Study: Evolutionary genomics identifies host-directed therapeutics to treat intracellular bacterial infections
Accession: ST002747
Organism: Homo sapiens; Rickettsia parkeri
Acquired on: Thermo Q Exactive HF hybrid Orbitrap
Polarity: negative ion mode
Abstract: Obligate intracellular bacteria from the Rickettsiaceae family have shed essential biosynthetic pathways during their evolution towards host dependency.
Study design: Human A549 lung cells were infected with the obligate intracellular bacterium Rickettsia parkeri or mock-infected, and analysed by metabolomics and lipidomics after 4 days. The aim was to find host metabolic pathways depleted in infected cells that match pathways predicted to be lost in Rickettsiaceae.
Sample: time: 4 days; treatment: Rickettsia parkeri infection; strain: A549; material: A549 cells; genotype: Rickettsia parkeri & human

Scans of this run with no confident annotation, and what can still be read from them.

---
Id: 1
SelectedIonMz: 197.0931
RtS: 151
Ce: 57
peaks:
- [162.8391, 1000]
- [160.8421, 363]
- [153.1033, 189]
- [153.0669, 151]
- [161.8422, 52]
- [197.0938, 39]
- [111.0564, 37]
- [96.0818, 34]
Mass differences fit CO2 to 153.1033. No formula scored well. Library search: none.

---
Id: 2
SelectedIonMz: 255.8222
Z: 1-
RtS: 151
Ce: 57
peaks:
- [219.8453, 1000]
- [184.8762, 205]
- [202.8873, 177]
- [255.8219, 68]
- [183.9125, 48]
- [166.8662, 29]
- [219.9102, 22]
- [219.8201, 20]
Reads as inorganic or metal-containing ion. Estimated probability 0.80.

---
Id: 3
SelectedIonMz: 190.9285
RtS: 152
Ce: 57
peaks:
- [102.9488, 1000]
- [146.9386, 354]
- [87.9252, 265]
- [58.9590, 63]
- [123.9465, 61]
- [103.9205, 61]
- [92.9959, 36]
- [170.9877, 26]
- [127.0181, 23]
Reads as inorganic or metal-containing ion. Estimated probability 0.80.

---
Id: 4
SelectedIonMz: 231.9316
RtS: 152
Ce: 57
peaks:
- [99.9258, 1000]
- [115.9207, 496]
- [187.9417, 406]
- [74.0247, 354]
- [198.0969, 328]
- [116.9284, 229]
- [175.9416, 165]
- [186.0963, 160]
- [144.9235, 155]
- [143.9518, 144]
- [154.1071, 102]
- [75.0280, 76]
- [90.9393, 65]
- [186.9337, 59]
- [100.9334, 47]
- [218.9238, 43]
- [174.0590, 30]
Reads as inorganic or metal-containing ion. Estimated probability 0.80.

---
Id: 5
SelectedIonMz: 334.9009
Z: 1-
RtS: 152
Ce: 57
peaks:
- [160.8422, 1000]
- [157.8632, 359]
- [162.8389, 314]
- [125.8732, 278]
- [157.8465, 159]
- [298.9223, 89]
Reads as inorganic or metal-containing ion. Estimated probability 0.80.

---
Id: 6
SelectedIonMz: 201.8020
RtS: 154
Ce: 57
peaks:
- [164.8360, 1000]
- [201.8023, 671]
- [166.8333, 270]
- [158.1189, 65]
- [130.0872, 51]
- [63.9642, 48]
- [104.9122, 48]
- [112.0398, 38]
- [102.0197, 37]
Reads as inorganic or metal-containing ion. This scan alone may not settle the call. Estimated probability 0.78.

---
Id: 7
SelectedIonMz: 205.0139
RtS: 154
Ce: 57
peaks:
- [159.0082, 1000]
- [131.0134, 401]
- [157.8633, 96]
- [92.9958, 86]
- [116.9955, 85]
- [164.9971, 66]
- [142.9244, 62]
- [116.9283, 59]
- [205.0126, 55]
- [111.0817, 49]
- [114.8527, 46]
Mass differences fit CH2O2 to 159.0082, C2H2O3 to 131.0134. No formula scored well. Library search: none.

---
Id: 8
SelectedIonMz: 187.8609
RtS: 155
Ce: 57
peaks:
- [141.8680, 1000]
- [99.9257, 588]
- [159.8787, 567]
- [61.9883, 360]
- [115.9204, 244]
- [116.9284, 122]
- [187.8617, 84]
Reads as inorganic or metal-containing ion. Estimated probability 0.80.

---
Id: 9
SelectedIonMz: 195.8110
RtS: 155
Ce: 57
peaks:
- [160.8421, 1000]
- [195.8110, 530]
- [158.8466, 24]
Reads as inorganic or metal-containing ion. This scan alone may not settle the call. Estimated probability 0.78.

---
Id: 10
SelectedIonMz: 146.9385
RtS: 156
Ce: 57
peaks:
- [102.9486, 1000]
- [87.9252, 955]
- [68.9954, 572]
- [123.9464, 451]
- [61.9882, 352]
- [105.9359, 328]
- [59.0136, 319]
Reads as inorganic or metal-containing ion. Estimated probability 0.80.

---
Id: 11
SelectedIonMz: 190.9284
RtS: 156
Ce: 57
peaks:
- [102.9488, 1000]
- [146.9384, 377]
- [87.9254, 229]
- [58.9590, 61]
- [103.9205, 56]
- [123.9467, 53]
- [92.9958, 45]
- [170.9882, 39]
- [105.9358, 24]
Reads as inorganic or metal-containing ion. Estimated probability 0.80.

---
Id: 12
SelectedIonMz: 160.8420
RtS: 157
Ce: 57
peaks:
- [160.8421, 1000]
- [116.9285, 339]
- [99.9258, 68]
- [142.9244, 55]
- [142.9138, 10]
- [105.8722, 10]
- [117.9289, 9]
Reads as inorganic or metal-containing ion. This scan alone may not settle the call. Estimated probability 0.78.

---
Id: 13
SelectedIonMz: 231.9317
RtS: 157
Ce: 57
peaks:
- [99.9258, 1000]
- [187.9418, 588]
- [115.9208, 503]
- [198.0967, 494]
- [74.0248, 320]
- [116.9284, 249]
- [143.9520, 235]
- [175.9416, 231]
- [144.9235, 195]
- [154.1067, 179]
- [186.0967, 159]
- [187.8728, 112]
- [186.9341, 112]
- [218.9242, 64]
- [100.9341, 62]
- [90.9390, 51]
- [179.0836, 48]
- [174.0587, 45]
Reads as inorganic or metal-containing ion. Estimated probability 0.80.

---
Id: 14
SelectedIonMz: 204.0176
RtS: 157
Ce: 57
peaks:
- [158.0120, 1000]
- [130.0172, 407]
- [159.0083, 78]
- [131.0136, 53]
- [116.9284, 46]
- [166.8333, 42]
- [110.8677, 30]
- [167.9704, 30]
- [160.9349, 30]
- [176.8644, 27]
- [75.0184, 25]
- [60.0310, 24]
Reads as metal adduct ion. Estimated probability 0.64.

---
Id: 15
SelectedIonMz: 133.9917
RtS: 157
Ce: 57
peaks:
- [80.9652, 1000, "HO3S-"]
- [133.9921, 132, "C3H4NO3S- (precursor)"]
- [79.9573, 129]
- [107.0365, 104]
- [92.0254, 51]
- [52.9180, 28]
[M-H]- of C3H5NO3S, probably 2-cyanoethanesulfonic acid, N#CCCS(=O)(=O)O. Class: Organic sulfonic acids and derivatives. Estimated probability 0.78.
Chance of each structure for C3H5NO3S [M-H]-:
0.78 2-cyanoethanesulfonic acid, N#CCCS(=O)(=O)O
0.22 not listed

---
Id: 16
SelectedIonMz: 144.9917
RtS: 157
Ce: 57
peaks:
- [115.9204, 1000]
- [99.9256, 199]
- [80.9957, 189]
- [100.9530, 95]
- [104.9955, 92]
Best ion formula, uncertain: C3HF4O2-. This scan alone may not settle the call. Much of the strong signal is not assigned to this ion. The spectrum may be mixed.

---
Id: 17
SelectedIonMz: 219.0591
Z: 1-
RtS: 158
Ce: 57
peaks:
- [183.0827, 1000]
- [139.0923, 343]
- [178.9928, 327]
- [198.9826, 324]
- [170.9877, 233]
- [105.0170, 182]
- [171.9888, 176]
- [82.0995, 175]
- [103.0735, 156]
Mass differences fit HCl to 183.0827, HPO3 to 139.0923. No formula scored well. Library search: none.

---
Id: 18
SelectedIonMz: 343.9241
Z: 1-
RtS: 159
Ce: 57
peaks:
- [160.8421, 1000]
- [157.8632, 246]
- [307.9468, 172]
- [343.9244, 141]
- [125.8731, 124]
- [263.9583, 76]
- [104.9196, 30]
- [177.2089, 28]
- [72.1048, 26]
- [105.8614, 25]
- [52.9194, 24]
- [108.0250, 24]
Reads as inorganic or metal-containing ion. Estimated probability 0.80.

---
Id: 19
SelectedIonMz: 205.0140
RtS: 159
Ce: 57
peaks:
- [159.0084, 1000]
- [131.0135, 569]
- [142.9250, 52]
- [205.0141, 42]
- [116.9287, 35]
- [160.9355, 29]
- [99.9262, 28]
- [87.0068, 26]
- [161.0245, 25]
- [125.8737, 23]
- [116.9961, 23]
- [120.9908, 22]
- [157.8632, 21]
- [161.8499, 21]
Mass differences fit CH2O2 to 159.0084, C2H2O3 to 131.0135. No formula scored well. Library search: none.

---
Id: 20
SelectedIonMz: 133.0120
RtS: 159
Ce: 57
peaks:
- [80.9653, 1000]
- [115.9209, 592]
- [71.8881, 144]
Reads as inorganic or metal-containing ion. This scan alone may not settle the call. Estimated probability 0.78.

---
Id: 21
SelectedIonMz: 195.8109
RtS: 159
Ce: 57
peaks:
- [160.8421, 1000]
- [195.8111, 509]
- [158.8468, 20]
Reads as inorganic or metal-containing ion. This scan alone may not settle the call. Estimated probability 0.78.

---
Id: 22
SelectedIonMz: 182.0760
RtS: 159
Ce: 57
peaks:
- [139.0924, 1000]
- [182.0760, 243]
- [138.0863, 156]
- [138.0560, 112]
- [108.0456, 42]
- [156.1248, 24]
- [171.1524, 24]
Mass differences fit CO2 to 138.0863. No formula scored well. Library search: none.

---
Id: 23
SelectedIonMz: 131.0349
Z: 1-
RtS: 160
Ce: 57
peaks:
- [87.0451, 1000, "C4H7O2-"]
- [131.0350, 229, "C5H7O4- (precursor)"]
- [113.0245, 69, "C5H5O3-"]
- [69.0347, 42, "C4H5O-"]
[M-H]- of C5H8O4; best candidate, uncertain: Glutaric acid, O=C(O)CCCC(=O)O. Estimated probability 0.65.
Chance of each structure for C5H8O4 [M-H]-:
0.65 Glutaric acid, O=C(O)CCCC(=O)O
0.04 Methylsuccinic acid, CC(CC(=O)O)C(=O)O
0.03 2-hydroxy-2-methyl-3-oxobutanoic acid, CC(=O)C(C)(O)C(=O)O
0.28 not listed

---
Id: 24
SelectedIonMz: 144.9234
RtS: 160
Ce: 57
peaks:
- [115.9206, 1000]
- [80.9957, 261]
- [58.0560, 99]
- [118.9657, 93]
Reads as inorganic or metal-containing ion. Estimated probability 0.65.

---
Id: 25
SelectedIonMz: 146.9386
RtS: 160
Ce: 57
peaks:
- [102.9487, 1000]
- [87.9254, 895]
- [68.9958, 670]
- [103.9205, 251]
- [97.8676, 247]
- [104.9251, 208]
Likely iron adduct ion: FeC2H3O4-. This scan alone may not settle the call. Estimated probability 0.90.
